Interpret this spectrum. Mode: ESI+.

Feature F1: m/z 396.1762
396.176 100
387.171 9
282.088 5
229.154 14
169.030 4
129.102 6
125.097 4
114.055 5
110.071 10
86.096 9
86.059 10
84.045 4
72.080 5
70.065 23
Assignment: Best ion formula, uncertain: C18H26N3O7+. This spectrum alone may not be enough to confirm it. (p = 0.66). Eluted at 197 s.
Chance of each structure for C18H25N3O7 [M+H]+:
- 0.31 Val-Asp-Tyr, CC(C)C(N)C(=O)NC(CC(=O)O)C(=O)NC(Cc1ccc(O)cc1)C(=O)O
- 0.69 none of these
Fragment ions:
- 70.065: C4H8N+
- 72.080: C4H10N+
- 84.045: C4H6NO+
- 86.059: C4H8NO+
- 86.096: C5H12N+
- 110.071: C5H8N3+
- 114.055: C5H8NO2+
- 125.097: C8H13O+
- 129.102: C6H13N2O+
- 229.154: C11H21N2O3+
- 282.088: C15H12N3O3+
- 396.176: C18H26N3O7+ precursor

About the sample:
Species: Burkholderia
MS platform: impact
Strain: Burkholderia dolosa AU1058
Medium: LB
Time: 24 h
Extract: solid-phase extraction
Dataset: Burkholderia trimethoprim LB
Repository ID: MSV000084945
